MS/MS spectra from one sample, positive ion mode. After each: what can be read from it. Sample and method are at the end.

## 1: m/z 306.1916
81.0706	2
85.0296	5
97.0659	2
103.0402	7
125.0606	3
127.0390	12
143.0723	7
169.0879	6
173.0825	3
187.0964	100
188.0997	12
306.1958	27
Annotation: Candidate ion formulas, none certain: C14H28NO6+ 0.11. RT 1.1 min.

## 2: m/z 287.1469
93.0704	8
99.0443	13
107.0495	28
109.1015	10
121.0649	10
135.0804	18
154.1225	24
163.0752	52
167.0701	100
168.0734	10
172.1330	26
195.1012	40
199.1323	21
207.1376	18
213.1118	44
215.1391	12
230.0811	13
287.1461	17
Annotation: Likely formula C14H22O6 ([M+H]+, ion C14H23O6+). Confidence 0.82. RT 2.3 min.
Chance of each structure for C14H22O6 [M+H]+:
  COc1cc(CCCO)cc(OC)c1OC(CO)CO: 0.13
  none of these: 0.87
Annotated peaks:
  m/z 287.1461 C14H23O6+ (precursor)
  m/z 213.1118 C11H17O4+ loss of C3H6O2
  m/z 207.1376 C13H19O2+ loss of CH4O4
  m/z 199.1323 C11H19O3+ loss of C3H4O3
  m/z 195.1012 C11H15O3+ loss of C3H8O3
  m/z 167.0701 C9H11O3+ loss of C5H12O3
  m/z 135.0804 C9H11O+ loss of C5H12O5
  m/z 121.0649 C8H9O+ loss of C6H14O5
  m/z 109.1015 C8H13+ loss of C6H10O6
  m/z 107.0495 C7H7O+ loss of C7H16O5
  m/z 99.0443 C5H7O2+ loss of C9H16O4
  m/z 93.0704 C7H9+ loss of C7H14O6

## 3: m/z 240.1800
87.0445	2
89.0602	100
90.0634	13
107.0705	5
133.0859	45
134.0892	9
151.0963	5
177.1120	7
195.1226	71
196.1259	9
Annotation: Likely 3,6,9,12-Tetraoxatetradecan-1-ol, CCOCCOCCOCCOCCO (C10H22O5, [M+NH4]+). Likely class: Organooxygen compounds. Confidence 0.73. RT 0.7 min.
Chance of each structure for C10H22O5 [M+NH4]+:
  3,6,9,12-Tetraoxatetradecan-1-ol, CCOCCOCCOCCOCCO: 0.73
  none of these: 0.27
Annotated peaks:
  m/z 195.1226 C8H19O5+ loss of C2H7N
  m/z 177.1120 C8H17O4+ loss of C2H9NO
  m/z 151.0963 C6H15O4+ loss of C4H11NO
  m/z 107.0705 C4H11O3+ loss of C6H15NO2
  m/z 89.0602 C4H9O2+ loss of C6H17NO3

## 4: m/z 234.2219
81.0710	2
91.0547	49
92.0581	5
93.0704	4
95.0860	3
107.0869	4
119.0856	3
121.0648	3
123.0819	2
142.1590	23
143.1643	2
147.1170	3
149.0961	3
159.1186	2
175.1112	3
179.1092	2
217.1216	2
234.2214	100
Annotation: Tentative composition C16H28N+. This spectrum alone may not be enough to confirm it. Confidence 0.52. RT 3.7 min.
Annotated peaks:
  m/z 234.2214 C16H28N+ (precursor)
  m/z 147.1170 C11H15+ loss of C5H13N
  m/z 142.1590 C9H20N+ loss of C7H8
  m/z 119.0856 C9H11+ loss of C7H17N
  m/z 95.0860 C7H11+ loss of C9H17N
  m/z 93.0704 C7H9+ loss of C9H19N
  m/z 91.0547 C7H7+ loss of C9H21N

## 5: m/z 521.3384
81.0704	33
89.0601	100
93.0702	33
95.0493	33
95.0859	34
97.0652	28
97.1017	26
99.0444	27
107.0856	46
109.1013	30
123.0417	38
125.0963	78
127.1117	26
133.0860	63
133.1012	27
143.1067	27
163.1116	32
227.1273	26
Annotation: Fragments with one fitting formula: 163.1116 C11H15O+, 143.1067 C8H15O2+, 127.1117 C8H15O+, 125.0963 C8H13O+, 109.1013 C8H13+, 107.0856 C8H11+, 99.0444 C5H7O2+, 97.1017 C7H13+, 97.0652 C6H9O+, 95.0859 C7H11+, 95.0493 C6H7O+, 93.0702 C7H9+, 89.0601 C4H9O2+, 81.0704 C6H9+. RT 4.2 min.

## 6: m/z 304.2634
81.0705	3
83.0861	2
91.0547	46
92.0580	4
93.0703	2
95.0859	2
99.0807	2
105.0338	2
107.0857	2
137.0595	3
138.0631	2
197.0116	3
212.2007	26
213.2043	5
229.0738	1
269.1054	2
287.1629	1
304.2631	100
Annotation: Likely formula C20H34NO ([M]+, ion C20H34NO+). Confidence 0.87. RT 3.8 min.
Chance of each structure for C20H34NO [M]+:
  CC(=O)CCCCCCCCC[N+](C)(C)Cc1ccccc1 (in silico): 0.22
  none of these: 0.78
Annotated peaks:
  m/z 304.2631 C20H34NO+ (precursor)
  m/z 212.2007 C13H26NO+ loss of C7H8
  m/z 105.0338 C7H5O+ loss of C13H29N
  m/z 95.0859 C7H11+
  m/z 91.0547 C7H7+
  m/z 81.0705 C6H9+

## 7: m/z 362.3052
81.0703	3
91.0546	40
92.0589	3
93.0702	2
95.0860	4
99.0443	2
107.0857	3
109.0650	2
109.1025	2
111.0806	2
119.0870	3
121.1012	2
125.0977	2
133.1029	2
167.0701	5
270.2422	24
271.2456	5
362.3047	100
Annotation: [M]+ of C23H40NO2; probably C[N+](C)(CCCCCCCCCCCCCC(=O)O)Cc1ccccc1 or a near isomer. Confidence 0.70. RT 4.4 min.
Chance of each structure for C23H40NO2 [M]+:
  C[N+](C)(CCCCCCCCCCCCCC(=O)O)Cc1ccccc1: 0.70
  none of these: 0.30
Annotated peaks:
  m/z 362.3047 C23H40NO2+ (precursor)
  m/z 270.2422 C16H32NO2+ loss of C7H8
  m/z 121.1012 C9H13+
  m/z 111.0806 C7H11O+
  m/z 109.0650 C7H9O+
  m/z 107.0857 C8H11+
  m/z 99.0443 C5H7O2+
  m/z 95.0860 C7H11+
  m/z 93.0702 C7H9+
  m/z 91.0546 C7H7+
  m/z 81.0703 C6H9+

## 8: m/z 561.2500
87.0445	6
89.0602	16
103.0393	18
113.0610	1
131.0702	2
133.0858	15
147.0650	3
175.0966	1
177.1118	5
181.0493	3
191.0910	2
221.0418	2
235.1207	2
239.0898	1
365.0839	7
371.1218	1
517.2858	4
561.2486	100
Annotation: Fragments with one fitting formula: 131.0702 C6H11O3+, 103.0393 C4H7O3+, 89.0602 C4H9O2+, 87.0445 C4H7O2+. RT 2.4 min.

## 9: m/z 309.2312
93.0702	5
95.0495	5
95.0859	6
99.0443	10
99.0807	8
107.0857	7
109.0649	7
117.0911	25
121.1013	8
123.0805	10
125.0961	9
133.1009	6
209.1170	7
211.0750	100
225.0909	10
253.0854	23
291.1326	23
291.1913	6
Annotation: Fragments with one fitting formula: 121.1013 C9H13+, 117.0911 C6H13O2+, 109.0649 C7H9O+, 107.0857 C8H11+, 99.0807 C6H11O+, 99.0443 C5H7O2+, 95.0859 C7H11+, 95.0495 C6H7O+, 93.0702 C7H9+. RT 2.9 min.

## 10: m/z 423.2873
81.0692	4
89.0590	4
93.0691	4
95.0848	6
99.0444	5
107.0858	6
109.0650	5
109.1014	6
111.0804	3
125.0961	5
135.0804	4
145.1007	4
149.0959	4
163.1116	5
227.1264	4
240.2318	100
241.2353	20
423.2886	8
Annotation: Fragments with one fitting formula: 109.1014 C8H13+, 109.0650 C7H9O+, 107.0858 C8H11+. RT 4.3 min.

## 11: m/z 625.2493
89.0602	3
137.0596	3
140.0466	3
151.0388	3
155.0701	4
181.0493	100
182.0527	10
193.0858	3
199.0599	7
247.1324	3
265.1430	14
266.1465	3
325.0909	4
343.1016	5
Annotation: Tentatively COc1cc(C(=O)OCC2OC(OC3CC4(C)COC(C)(C3)C4(O)C=CC(C)=CC(=O)O)C(O)C(O)C2O)cc(OC)c1O or a related isomer (C30H40O14, [M+H]+). Likely class: Tannins. Confidence 0.64. RT 3.0 min.
Chance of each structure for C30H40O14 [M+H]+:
  COc1cc(C(=O)OCC2OC(OC3CC4(C)COC(C)(C3)C4(O)C=CC(C)=CC(=O)O)C(O)C(O)C2O)cc(OC)c1O: 0.64
  none of these: 0.36
Annotated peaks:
  m/z 343.1016 C15H19O9+
  m/z 265.1430 C15H21O4+
  m/z 199.0599 C9H11O5+
  m/z 181.0493 C9H9O4+

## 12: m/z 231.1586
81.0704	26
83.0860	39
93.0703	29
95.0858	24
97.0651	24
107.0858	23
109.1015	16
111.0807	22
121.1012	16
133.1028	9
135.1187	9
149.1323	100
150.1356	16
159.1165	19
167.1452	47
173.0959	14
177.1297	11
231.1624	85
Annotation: Fragments with one fitting formula: 111.0807 C7H11O+, 109.1015 C8H13+, 97.0651 C6H9O+, 95.0858 C7H11+, 83.0860 C6H11+, 81.0704 C6H9+. RT 4.0 min.

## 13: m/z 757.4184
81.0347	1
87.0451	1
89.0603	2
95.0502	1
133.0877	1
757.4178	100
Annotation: Ion formula C33H66NaO17+; adduct and structure open. This ion alone may not settle the call. RT 2.9 min.

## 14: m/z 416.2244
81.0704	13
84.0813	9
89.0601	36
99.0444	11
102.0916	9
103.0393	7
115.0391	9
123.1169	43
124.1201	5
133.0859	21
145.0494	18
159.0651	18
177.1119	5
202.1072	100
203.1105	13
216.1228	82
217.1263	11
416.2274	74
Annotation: Fragments with one fitting formula: 123.1169 C9H15+, 115.0391 C5H7O3+, 103.0393 C4H7O3+, 102.0916 C5H12NO+, 99.0444 C5H7O2+, 89.0601 C4H9O2+, 84.0813 C5H10N+, 81.0704 C6H9+. RT 2.2 min.

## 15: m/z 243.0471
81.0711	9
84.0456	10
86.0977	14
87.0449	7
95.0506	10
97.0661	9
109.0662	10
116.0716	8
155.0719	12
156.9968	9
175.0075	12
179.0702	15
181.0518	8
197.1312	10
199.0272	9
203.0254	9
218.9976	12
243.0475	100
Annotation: Unknown. RT 0.8 min.

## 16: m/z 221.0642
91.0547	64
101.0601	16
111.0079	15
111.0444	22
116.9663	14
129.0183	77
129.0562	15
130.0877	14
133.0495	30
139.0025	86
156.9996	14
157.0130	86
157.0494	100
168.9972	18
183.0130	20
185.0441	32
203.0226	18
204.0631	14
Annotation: Mass differences fit 2 H2O to 185.0441, CH2O2 + H2O to 157.0494. Fragments with one fitting formula: 129.0183 C5H5O4+, 111.0444 C6H7O2+, 101.0601 C5H9O2+, 91.0547 C7H7+. RT 1.0 min.

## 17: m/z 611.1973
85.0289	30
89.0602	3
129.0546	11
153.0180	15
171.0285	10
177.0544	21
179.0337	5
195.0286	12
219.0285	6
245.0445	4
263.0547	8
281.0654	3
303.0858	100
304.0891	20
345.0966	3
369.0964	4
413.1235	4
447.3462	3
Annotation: Tentatively Hesperidin, COc1ccc(C2CC(=O)c3c(O)cc(OC4OC(COC5OC(C)C(O)C(O)C5O)C(O)C(O)C4O)cc3O2)cc1O or a related isomer (C28H34O15, [M+H]+). Likely class: Flavonoids. Confidence 0.51. RT 2.8 min.
Chance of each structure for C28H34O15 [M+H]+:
  Hesperidin, COc1ccc(C2CC(=O)c3c(O)cc(OC4OC(COC5OC(C)C(O)C(O)C5O)C(O)C(O)C4O)cc3O2)cc1O: 0.51
  Neohesperidin, COc1ccc(C2CC(=O)c3c(O)cc(OC4OC(CO)C(O)C(O)C4OC4OC(C)C(O)C(O)C4O)cc3O2)cc1O: 0.15
  none of these: 0.34
Annotated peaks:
  m/z 303.0858 C16H15O6+
  m/z 263.0547 C13H11O6+
  m/z 219.0285 C11H7O5+
  m/z 195.0286 C9H7O5+
  m/z 179.0337 C9H7O4+
  m/z 177.0544 C10H9O3+
  m/z 171.0285 C7H7O5+
  m/z 153.0180 C7H5O4+
  m/z 129.0546 C6H9O3+
  m/z 85.0289 C4H5O2+

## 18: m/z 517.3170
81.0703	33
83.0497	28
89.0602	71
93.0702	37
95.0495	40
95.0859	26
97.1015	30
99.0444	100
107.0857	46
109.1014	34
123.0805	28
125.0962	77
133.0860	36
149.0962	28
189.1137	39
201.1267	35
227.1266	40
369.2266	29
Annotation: Fragments with one fitting formula: 149.0962 C10H13O+, 125.0962 C8H13O+, 123.0805 C8H11O+, 109.1014 C8H13+, 107.0857 C8H11+, 99.0444 C5H7O2+, 97.1015 C7H13+, 95.0859 C7H11+, 95.0495 C6H7O+, 93.0702 C7H9+, 89.0602 C4H9O2+, 83.0497 C5H7O+, 81.0703 C6H9+. Candidate ion formulas, none certain: C30H45O7+ 0.21. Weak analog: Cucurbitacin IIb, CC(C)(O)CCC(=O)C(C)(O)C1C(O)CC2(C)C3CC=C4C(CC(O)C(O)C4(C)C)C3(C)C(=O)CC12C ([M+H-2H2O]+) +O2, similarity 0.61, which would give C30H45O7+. RT 4.2 min.

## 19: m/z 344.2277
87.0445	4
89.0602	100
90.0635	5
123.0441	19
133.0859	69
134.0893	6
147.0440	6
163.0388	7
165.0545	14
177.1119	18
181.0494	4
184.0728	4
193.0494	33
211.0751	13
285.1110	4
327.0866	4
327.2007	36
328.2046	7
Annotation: Likely heptaethylene glycol, OCCOCCOCCOCCOCCOCCOCCO (C14H30O8, [M+NH4]+). Confidence 0.80. RT 1.8 min.
Chance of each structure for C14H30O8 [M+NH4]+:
  heptaethylene glycol, OCCOCCOCCOCCOCCOCCOCCO: 0.80
  none of these: 0.20
Annotated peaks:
  m/z 327.2007 C14H31O8+ loss of NH3
  m/z 177.1119 C8H17O4+ loss of C6H17NO4
  m/z 165.0545 C9H9O3+ loss of C5H25NO5
  m/z 147.0440 C9H7O2+ loss of C5H27NO6
  m/z 123.0441 C7H7O2+
  m/z 89.0602 C4H9O2+
  m/z 87.0445 C4H7O2+

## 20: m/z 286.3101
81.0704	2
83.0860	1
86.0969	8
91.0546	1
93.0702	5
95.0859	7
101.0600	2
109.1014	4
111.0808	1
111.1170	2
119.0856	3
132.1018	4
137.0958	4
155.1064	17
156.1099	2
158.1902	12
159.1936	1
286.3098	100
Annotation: Ion formula C18H40NO+; adduct and structure open. This scan alone may not settle the call. Confidence 0.94. RT 4.1 min.
Annotated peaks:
  m/z 286.3098 C18H40NO+ (precursor)
  m/z 158.1902 C10H24N+ loss of C8H16O
  m/z 111.1170 C8H15+ loss of C10H25NO
  m/z 109.1014 C8H13+ loss of C10H27NO
  m/z 95.0859 C7H11+ loss of C11H29NO
  m/z 86.0969 C5H12N+
  m/z 83.0860 C6H11+
  m/z 81.0704 C6H9+

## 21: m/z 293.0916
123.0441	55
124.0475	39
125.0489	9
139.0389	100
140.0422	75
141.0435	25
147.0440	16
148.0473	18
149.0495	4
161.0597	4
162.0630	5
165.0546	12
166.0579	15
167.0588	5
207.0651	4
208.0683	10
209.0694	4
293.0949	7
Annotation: Fragments with one fitting formula: 139.0389 C7H7O3+, 123.0441 C7H7O2+. RT 1.8 min.

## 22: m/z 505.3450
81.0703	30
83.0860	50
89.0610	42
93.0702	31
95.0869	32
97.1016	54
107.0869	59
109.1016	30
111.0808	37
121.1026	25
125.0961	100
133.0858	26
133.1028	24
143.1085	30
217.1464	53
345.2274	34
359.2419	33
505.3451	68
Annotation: Fragments with one fitting formula: 125.0961 C8H13O+, 111.0808 C7H11O+, 109.1016 C8H13+, 97.1016 C7H13+, 93.0702 C7H9+, 83.0860 C6H11+, 81.0703 C6H9+. RT 4.4 min.

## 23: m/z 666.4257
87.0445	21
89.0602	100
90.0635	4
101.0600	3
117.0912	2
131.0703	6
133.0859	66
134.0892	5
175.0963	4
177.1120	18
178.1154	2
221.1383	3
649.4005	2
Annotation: Likely formula C29H60O15 ([M+NH4]+, ion C29H64NO15+). Likely class: Organooxygen compounds. Confidence 0.83. RT 2.7 min.
Chance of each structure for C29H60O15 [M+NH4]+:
  COCCOCCOCCOCCOCCOCCOCCOCCOCCOCCOCCOCCOCCOCCO: 0.16
  OCCOCCOCCOCCOCCOCCOCCCOCCOCCOCCOCCOCCOCCOCCO (in silico): 0.06
  none of these: 0.78
Annotated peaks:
  m/z 177.1120 C8H17O4+
  m/z 131.0703 C6H11O3+
  m/z 89.0602 C4H9O2+
  m/z 87.0445 C4H7O2+

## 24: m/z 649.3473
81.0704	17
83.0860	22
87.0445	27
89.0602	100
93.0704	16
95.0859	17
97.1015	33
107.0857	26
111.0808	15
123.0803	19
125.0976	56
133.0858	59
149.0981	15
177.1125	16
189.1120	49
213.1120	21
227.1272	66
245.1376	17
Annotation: Fragments with one fitting formula: 123.0803 C8H11O+, 111.0808 C7H11O+, 107.0857 C8H11+, 97.1015 C7H13+, 95.0859 C7H11+, 93.0704 C7H9+, 89.0602 C4H9O2+, 87.0445 C4H7O2+, 83.0860 C6H11+, 81.0704 C6H9+. Candidate ion formulas, none certain: C37H49N2O8+ 0.13. RT 4.4 min.

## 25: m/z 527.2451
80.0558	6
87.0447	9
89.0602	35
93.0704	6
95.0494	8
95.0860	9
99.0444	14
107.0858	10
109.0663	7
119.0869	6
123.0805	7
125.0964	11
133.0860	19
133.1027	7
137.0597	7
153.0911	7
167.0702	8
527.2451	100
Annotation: Tentative composition C24H40NaO11+. Confidence 0.55. RT 3.9 min.
Annotated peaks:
  m/z 527.2451 C24H40NaO11+ (precursor)
  m/z 167.0702 C9H11O3+
  m/z 153.0911 C9H13O2+
  m/z 137.0597 C8H9O2+
  m/z 125.0964 C8H13O+
  m/z 123.0805 C8H11O+
  m/z 107.0858 C8H11+
  m/z 99.0444 C5H7O2+
  m/z 95.0860 C7H11+
  m/z 95.0494 C6H7O+
  m/z 93.0704 C7H9+
  m/z 89.0602 C4H9O2+
  m/z 87.0447 C4H7O2+

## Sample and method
Source given for the study: environmental samples
Acquired on: Q Exactive
Extract: 50% ethanol swab
Material: surface swab
Setting: roommates apartment
Project: MS Human Habitat Group 4
Keywords: Room, floor, furniture, environment
